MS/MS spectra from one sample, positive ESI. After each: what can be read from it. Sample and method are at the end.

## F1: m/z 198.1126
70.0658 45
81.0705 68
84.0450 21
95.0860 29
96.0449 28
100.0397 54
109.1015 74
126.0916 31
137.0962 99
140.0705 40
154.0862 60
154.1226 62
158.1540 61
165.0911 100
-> Ion formula C10H16NO3+; adduct and structure open. It comes off at 8.8 min.
Fragment ions: 70.0658 C4H8N+; 81.0705 C6H9+; 84.0450 C4H6NO+; 95.0860 C7H11+; 96.0449 C5H6NO+; 100.0397 C4H6NO2+; 109.1015 C8H13+; 126.0916 C7H12NO+; 137.0962 C9H13O+; 140.0705 C7H10NO2+; 154.0862 C8H12NO2+; 154.1226 C9H16NO+

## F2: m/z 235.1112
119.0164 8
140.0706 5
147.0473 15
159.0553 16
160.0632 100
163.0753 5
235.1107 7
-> Ion formula C9H19N2O3S+; adduct and structure open. A better scan would help confirm this. Much of the strong signal is not assigned to this ion. It comes off at 8.4 min.

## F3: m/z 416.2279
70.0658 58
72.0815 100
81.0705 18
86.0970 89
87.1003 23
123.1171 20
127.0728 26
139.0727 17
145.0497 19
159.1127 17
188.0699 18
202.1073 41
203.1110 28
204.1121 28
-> Ion formula probably C20H34NO8+. It comes off at 8.0 min.
Fragment ions: 70.0658 C4H8N+; 72.0815 C4H10N+; 81.0705 C6H9+; 86.0970 C5H12N+; 123.1171 C9H15+; 145.0497 C6H9O4+; 202.1073 C9H16NO4+

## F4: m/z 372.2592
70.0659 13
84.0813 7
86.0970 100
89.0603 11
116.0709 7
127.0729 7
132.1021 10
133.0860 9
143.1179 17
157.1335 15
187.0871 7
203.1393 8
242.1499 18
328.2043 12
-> Small ions: 157.1335 C8H17N2O+, 143.1179 C7H15N2O+, 133.0860 C6H13O3+, 132.1021 C6H14NO2+, 116.0709 C5H10NO2+, 89.0603 C4H9O2+, 86.0970 C5H12N+, 84.0813 C5H10N+. Often a marker: 86.0970 (leucine or isoleucine immonium); isomers are possible. It comes off at 8.0 min.

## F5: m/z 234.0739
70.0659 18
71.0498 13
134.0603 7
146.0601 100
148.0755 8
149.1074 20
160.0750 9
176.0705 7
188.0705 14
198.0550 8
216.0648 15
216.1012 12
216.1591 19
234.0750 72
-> Ion C10H13NNaO4+, likely [M+Na]+ of C10H13NO4; structure open. A better scan would help confirm this. It comes off at 8.6 min.
Fragment ions: 70.0659 C4H8N+; 71.0498 C4H7O+; 134.0603 C8H8NO+; 146.0601 C9H8NO+; 148.0755 C9H10NO+; 160.0750 C10H10NO+; 176.0705 C10H10NO2+; 234.0750 C10H13NNaO4+ precursor

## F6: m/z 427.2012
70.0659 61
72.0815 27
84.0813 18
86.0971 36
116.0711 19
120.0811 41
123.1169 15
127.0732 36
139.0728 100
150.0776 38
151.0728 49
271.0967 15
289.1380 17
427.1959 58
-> Small ions: 150.0776 C6H8N5+, 123.1169 C9H15+, 120.0811 C8H10N+, 116.0711 C5H10NO2+, 86.0971 C5H12N+, 84.0813 C5H10N+. Often a marker: 120.0811 (phenylalanine immonium), 86.0971 (leucine or isoleucine immonium), 84.0813 (lysine or pipecolate immonium); isomers are possible. It comes off at 8.2 min.

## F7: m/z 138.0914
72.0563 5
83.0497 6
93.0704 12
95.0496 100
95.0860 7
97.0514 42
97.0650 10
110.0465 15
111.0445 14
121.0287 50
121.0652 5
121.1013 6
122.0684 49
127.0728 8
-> Ion C8H12NO+, likely [M+H]+ of C8H11NO; structure open. It comes off at 8.3 min.
Fragment ions: 83.0497 C5H7O+; 93.0704 C7H9+; 95.0496 C6H7O+; 95.0860 C7H11+; 97.0650 C6H9O+; 121.0652 C8H9O+

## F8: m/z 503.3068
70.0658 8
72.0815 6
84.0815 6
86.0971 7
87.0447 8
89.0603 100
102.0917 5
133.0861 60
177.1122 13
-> [M+H]+ of C22H46O12, probably undecaethylene glycol, OCCOCCOCCOCCOCCOCCOCCOCCOCCOCCOCCO. Class: Organooxygen compounds. It comes off at 8.4 min.
Chance of each structure for C22H46O12 [M+H]+: 0.82 undecaethylene glycol, OCCOCCOCCOCCOCCOCCOCCOCCOCCOCCOCCO; 0.18 other
Fragment ions: 87.0447 C4H7O2+; 89.0603 C4H9O2+ from *CCOCCO; 133.0861 C6H13O3+ from *CCOCCOCCO; 177.1122 C8H17O4+ from *CCOCCOCCOCCO

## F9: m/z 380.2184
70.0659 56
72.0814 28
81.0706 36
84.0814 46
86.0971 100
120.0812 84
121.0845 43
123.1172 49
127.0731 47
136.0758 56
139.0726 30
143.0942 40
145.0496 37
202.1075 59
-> Tentatively Leu-Thr-Phe, CC(C)CC(N)C(=O)NC(C(=O)NC(Cc1ccccc1)C(=O)O)C(C)O or a related isomer (C19H29N3O5, [M+H]+). A better scan would help confirm this. It comes off at 8.2 min.
Fragment ions: 70.0659 C4H8N+; 72.0814 C4H10N+; 81.0706 C6H9+; 84.0814 C5H10N+; 86.0971 C5H12N+; 120.0812 C8H10N+; 123.1172 C9H15+; 136.0758 C8H10NO+; 139.0726 C3H11N2O4+; 145.0496 C6H9O4+; 202.1075 C9H16NO4+

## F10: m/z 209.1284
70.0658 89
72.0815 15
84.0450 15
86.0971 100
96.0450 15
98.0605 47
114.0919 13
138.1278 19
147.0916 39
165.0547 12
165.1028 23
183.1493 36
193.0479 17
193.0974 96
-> Ion formula probably C11H17N2O2+. A better scan would help confirm this. It comes off at 7.9 min.
Fragment ions: 70.0658 C4H8N+; 72.0815 C4H10N+; 84.0450 C4H6NO+; 86.0971 C5H12N+; 96.0450 C5H6NO+; 98.0605 C5H8NO+; 114.0919 C6H12NO+; 138.1278 C9H16N+; 147.0916 C9H11N2+; 165.1028 C9H13N2O+; 193.0974 C10H13N2O2+

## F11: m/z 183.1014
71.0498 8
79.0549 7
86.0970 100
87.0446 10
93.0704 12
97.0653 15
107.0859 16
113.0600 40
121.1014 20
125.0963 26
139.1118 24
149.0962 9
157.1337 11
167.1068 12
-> Precursor loses CO2 to 139.1118. Small ions: 149.0962 C10H13O+, 139.1118 C9H15O+, 125.0963 C8H13O+, 121.1014 C9H13+, 113.0600 C6H9O2+, 107.0859 C8H11+, 97.0653 C6H9O+, 93.0704 C7H9+, 87.0446 C4H7O2+, 79.0549 C6H7+, 71.0498 C4H7O+. It comes off at 8.0 min.

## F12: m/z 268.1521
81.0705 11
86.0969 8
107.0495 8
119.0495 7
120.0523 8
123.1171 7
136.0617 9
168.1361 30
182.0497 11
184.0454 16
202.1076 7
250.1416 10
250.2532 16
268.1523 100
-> Precursor loses H2O to 250.1416. Small ions: 136.0617 C5H6N5+, 123.1171 C9H15+, 86.0969 C5H12N+, 81.0705 C6H9+. Often a marker: 136.0617 (protonated adenine), 86.0969 (leucine or isoleucine immonium); isomers are possible. It comes off at 8.8 min.

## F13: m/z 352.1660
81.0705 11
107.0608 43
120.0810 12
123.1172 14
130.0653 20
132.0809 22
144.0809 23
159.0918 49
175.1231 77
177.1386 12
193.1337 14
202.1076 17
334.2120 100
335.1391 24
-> Ion formula C20H22N3O3+; adduct and structure open. Class: Carboxylic acids and derivatives. It comes off at 8.4 min.
Fragment ions: 81.0705 C6H9+; 107.0608 C6H7N2+; 120.0810 C8H10N+; 123.1172 C9H15+; 130.0653 C9H8N+; 132.0809 C9H10N+; 144.0809 C10H10N+; 159.0918 C10H11N2+; 175.1231 C11H15N2+; 177.1386 C11H17N2+; 193.1337 C11H17N2O+; 335.1391 C20H19N2O3+

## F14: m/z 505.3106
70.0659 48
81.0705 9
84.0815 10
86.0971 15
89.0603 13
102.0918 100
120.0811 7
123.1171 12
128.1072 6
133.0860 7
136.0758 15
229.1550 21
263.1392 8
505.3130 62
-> Small ions: 136.0758 C8H10NO+, 133.0860 C6H13O3+, 128.1072 C7H14NO+, 123.1171 C9H15+, 120.0811 C8H10N+, 102.0918 C5H12NO+, 89.0603 C4H9O2+, 86.0971 C5H12N+, 84.0815 C5H10N+, 81.0705 C6H9+. Often a marker: 86.0971 (leucine or isoleucine immonium); isomers are possible. It comes off at 8.3 min.

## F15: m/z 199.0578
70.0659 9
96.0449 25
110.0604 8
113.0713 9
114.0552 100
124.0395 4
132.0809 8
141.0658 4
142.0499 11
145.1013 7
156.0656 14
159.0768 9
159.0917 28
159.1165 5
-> Small ions: 142.0499 C6H8NO3+, 96.0449 C5H6NO+. It comes off at 8.5 min.

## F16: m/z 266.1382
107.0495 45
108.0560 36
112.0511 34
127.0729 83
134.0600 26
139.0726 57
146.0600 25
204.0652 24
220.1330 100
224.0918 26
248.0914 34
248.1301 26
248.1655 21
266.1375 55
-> Precursor loses C3H6 to 224.0918, CH2O2 to 220.1330. Small ions: 108.0560 C5H6N3+, 107.0495 C7H7O+. It comes off at 8.1 min.

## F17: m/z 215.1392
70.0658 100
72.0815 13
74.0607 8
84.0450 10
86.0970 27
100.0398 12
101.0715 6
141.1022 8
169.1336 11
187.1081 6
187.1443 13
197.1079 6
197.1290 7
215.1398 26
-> Ion C10H19N2O3+, likely [M+H]+ of C10H18N2O3; structure open. Class: Carboxylic acids and derivatives. It comes off at 7.9 min.
Chance of each structure for C10H18N2O3 [M+H]+: 0.11 H-Pro-Val-OH, CC(C)C(NC(=O)C1CCCN1)C(=O)O; 0.89 other
Fragment ions: 70.0658 C4H8N+; 72.0815 C4H10N+; 74.0607 C3H8NO+; 84.0450 C4H6NO+; 86.0970 C5H12N+; 100.0398 C4H6NO2+; 101.0715 C4H9N2O+; 141.1022 C7H13N2O+; 169.1336 C9H17N2O+; 187.1081 C8H15N2O3+; 187.1443 C9H19N2O2+; 197.1290 C10H17N2O2+; 215.1398 C10H19N2O3+ precursor

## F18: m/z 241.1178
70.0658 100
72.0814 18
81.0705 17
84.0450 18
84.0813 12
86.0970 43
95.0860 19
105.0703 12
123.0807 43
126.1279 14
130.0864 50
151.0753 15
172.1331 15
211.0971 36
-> Ion formula probably C11H17N2O4+. It comes off at 8.0 min.
Fragment ions: 70.0658 C4H8N+; 72.0814 C4H10N+; 81.0705 C6H9+; 84.0450 C4H6NO+; 84.0813 C5H10N+; 86.0970 C5H12N+; 95.0860 C7H11+; 105.0703 C8H9+; 123.0807 C8H11O+; 126.1279 C8H16N+; 130.0864 C6H12NO2+; 151.0753 C9H11O2+

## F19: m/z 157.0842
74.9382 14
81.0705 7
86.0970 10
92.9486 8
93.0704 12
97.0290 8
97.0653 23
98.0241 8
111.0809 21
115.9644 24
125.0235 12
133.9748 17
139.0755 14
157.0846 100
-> Small ions: 98.0241 C4H4NO2+, 97.0290 C5H5O2+. It comes off at 8.3 min.

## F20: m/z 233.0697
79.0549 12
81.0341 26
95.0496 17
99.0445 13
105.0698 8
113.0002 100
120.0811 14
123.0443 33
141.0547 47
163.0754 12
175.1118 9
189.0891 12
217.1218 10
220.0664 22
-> Small ions: 141.0547 C7H9O3+, 123.0443 C7H7O2+, 120.0811 C8H10N+, 99.0445 C5H7O2+, 95.0496 C6H7O+, 81.0341 C5H5O+, 79.0549 C6H7+. It comes off at 8.1 min.

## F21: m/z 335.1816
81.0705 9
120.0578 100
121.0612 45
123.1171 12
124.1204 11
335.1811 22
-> Ion formula probably C16H29ClNO4+. What was isolated is the M+1 isotope of that ion. It comes off at 8.1 min.

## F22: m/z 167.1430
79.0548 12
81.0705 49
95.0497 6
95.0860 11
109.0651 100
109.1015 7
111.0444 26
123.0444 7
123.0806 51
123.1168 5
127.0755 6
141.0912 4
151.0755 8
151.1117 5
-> Ion C11H19O+, likely [M+H]+ of C11H18O; structure open. It comes off at 8.6 min.
Chance of each structure for C11H18O [M+H]+: 0.05 2-(4-methylcyclohex-3-en-1-yl)but-3-en-2-ol, C=CC(C)(O)C1CC=C(C)CC1; 0.04 3-[(1S)-4-methylcyclohex-3-en-1-yl]but-2-en-1-ol, CC1=CCC(C(C)=CCO)CC1; 0.04 Nopol, CC1(C)C2CC=C(CCO)C1C2; 0.87 other
Fragment ions: 79.0548 C6H7+; 81.0705 C6H9+; 95.0497 C6H7O+; 95.0860 C7H11+; 109.0651 C7H9O+; 109.1015 C8H13+; 123.0806 C8H11O+; 123.1168 C9H15+; 151.1117 C10H15O+

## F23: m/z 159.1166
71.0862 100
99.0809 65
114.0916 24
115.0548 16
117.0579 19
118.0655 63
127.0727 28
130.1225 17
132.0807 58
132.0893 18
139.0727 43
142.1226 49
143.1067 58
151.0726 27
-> Small ions: 115.0548 C9H7+, 71.0862 C5H11+. It comes off at 8.7 min.

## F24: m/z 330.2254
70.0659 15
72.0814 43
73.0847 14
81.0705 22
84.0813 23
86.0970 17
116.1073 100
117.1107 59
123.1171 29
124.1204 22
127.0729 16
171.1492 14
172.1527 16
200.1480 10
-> Small ions: 171.1492 C9H19N2O+, 123.1171 C9H15+, 116.1073 C6H14NO+, 86.0970 C5H12N+, 84.0813 C5H10N+, 81.0705 C6H9+, 72.0814 C4H10N+. Often a marker: 86.0970 (leucine or isoleucine immonium), 84.0813 (lysine or pipecolate immonium); isomers are possible. It comes off at 8.0 min.

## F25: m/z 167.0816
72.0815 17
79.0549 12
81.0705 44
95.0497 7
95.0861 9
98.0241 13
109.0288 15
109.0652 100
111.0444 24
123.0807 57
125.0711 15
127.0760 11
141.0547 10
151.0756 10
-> Ion formula probably C8H11N2O2+. It comes off at 8.3 min.
Fragment ions: 79.0549 C6H7+; 81.0705 C6H9+; 95.0497 C6H7O+; 95.0861 C7H11+; 98.0241 C4H4NO2+; 109.0288 C6H5O2+; 109.0652 C7H9O+; 111.0444 C6H7O2+; 125.0711 C6H9N2O+; 127.0760 C7H11O2+

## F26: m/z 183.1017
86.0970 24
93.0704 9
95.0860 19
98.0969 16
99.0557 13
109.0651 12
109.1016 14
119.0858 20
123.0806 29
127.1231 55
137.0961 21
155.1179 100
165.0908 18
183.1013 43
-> Precursor loses H2O to 165.0908, CH2O2 to 137.0961, C2H4O2 to 123.0806, CH2O2 + H2O to 119.0858. Small ions: 137.0961 C9H13O+, 123.0806 C8H11O+, 119.0858 C9H11+, 109.1016 C8H13+, 109.0651 C7H9O+, 95.0860 C7H11+, 93.0704 C7H9+. It comes off at 8.5 min.

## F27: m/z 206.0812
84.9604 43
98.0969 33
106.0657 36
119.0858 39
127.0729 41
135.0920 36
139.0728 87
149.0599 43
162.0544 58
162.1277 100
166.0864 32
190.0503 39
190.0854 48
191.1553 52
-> Ion formula probably C11H12NO3+. It comes off at 8.3 min.

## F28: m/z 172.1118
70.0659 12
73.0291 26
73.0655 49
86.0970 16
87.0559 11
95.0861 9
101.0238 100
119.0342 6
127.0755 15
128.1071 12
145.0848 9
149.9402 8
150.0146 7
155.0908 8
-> Small ions: 101.0238 C4H5O3+, 95.0861 C7H11+. It comes off at 8.0 min.

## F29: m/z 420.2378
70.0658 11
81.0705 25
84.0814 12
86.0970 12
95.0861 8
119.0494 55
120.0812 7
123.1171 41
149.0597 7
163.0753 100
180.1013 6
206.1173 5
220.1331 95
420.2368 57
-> Ion C23H34NO6+, likely [M+H]+ of C23H33NO6; structure open. Class: Benzene and substituted derivatives. It comes off at 8.7 min.
Chance of each structure for C23H33NO6 [M+H]+: 0.16 Cc1ccc(C(=O)OCCN2C(C)(C)CC(OC(=O)CCC(=O)O)CC2(C)C)cc1 (in silico); 0.84 other
Fragment ions: 70.0658 C4H8N+; 81.0705 C6H9+; 84.0814 C5H10N+; 86.0970 C5H12N+; 95.0861 C7H11+; 119.0494 C8H7O+; 120.0812 C8H10N+; 123.1171 C9H15+; 149.0597 C9H9O2+; 163.0753 C10H11O2+; 180.1013 C10H14NO2+; 206.1173 C12H16NO2+; 220.1331 C13H18NO2+; 420.2368 C23H34NO6+ precursor

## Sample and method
Study organism: Streptomyces
Instrument: Q Exactive
Extract: methanol
Data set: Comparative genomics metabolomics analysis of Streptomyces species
